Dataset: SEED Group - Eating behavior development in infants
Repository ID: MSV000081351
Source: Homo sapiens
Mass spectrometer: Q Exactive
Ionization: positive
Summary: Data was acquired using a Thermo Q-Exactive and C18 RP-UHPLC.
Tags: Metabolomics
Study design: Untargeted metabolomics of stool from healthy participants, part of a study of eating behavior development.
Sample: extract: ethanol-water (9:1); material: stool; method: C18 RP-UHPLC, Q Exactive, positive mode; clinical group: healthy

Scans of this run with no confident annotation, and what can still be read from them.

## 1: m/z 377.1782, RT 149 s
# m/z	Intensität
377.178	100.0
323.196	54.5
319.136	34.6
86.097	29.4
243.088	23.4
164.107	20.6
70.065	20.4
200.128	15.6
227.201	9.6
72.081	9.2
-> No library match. Formula: undetermined. Fragments with one fitting formula: 164.107 C10H14NO+, 86.097 C5H12N+, 72.081 C4H10N+, 70.065 C4H8N+.

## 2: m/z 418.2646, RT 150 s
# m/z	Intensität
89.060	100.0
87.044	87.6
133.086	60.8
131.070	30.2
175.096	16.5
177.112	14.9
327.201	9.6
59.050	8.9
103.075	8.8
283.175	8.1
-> C17H40NO10+; most likely C17H36O10 as [M+NH4]+. No structure assigned.
Assigned peaks: 327.201 = C14H31O8+ (loss of C3H9NO2); 283.175 = C12H27O7+; 177.112 = C8H17O4+; 175.096 = C8H15O4+; 131.070 = C6H11O3+; 103.075 = C5H11O2+; 89.060 = C4H9O2+; 87.044 = C4H7O2+; 59.050 = C3H7O+

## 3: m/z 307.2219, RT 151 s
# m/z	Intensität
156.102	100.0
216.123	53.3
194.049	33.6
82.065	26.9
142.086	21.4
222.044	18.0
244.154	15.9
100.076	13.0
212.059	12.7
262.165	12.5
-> Ion formula probably C14H31N2O5+.
Assigned peaks: 262.165 = C12H24NO5+ (loss of C2H7N); 244.154 = C12H22NO4+ (loss of C2H9NO); 156.102 = C8H14NO2+; 142.086 = C7H12NO2+; 100.076 = C5H10NO+; 82.065 = C5H8N+

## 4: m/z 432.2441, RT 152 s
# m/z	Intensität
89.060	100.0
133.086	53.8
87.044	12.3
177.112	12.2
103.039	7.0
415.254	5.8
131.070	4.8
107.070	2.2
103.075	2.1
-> Ion formula probably C17H38NO11+.
Chance of each structure for C17H34O11 [M+NH4]+: O=C(O)OCCOCCOCCOCCOCCOCCOCCOCCO: 0.49; not listed: 0.51
Assigned peaks: 177.112 = C8H17O4+; 131.070 = C6H11O3+; 103.039 = C4H7O3+; 89.060 = C4H9O2+; 87.044 = C4H7O2+

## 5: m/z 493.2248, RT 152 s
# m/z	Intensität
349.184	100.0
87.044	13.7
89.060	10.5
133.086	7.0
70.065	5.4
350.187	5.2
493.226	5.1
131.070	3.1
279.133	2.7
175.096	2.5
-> C20H38NaO12+; most likely C20H38O12 as [M+Na]+. No structure assigned. Another ion of the same compound would help confirm this.
Assigned peaks: 493.226 = C20H38NaO12+ precursor; 349.184 = C14H30NaO8+; 89.060 = C4H9O2+; 87.044 = C4H7O2+

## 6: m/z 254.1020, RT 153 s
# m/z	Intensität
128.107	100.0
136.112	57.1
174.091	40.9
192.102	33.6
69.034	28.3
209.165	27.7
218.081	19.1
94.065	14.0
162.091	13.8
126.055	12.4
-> C12H16NO5+; most likely C12H15NO5 as [M+H]+. No structure assigned.
Chance of each structure for C12H15NO5 [M+H]+: CC(O)C1C(=O)N2C(C(=O)O)=C3CCCOC3C12: 0.21; CC1OC(=O)C(O)(n2c(C=O)ccc2CO)C1C (in silico): 0.03; not listed: 0.76
Assigned peaks: 218.081 = C12H12NO3+ (loss of 2 H2O); 192.102 = C11H14NO2+ (loss of CH2O3); 174.091 = C11H12NO+ (loss of CH4O4); 162.091 = C10H12NO+ (loss of C2H4O4); 136.112 = C9H14N+; 126.055 = C6H8NO2+; 94.065 = C6H8N+; 69.034 = C4H5O+

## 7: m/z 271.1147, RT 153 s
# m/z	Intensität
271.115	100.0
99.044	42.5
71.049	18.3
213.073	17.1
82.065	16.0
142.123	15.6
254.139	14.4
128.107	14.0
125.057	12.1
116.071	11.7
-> Reads as inorganic or metal-containing ion. A better scan would help confirm this.

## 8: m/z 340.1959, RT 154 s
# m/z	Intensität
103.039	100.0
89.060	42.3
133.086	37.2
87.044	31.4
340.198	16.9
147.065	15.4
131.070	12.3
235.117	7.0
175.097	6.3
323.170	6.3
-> [M+NH4]+ of C14H26O8; best candidate, uncertain: 1,4,7,10,13,16,19-heptaoxacyclohenicosan-2-one, O=C1COCCOCCOCCOCCOCCOCCO1.
Chance of each structure for C14H26O8 [M+NH4]+: 1,4,7,10,13,16,19-heptaoxacyclohenicosan-2-one, O=C1COCCOCCOCCOCCOCCOCCO1: 0.64; not listed: 0.36
Assigned peaks: 340.198 = C14H30NO8+ precursor; 323.170 = C14H27O8+ (loss of NH3); 235.117 = C10H19O6+; 175.097 = C8H15O4+; 147.065 = C6H11O4+; 131.070 = C6H11O3+; 103.039 = C4H7O3+; 89.060 = C4H9O2+; 87.044 = C4H7O2+
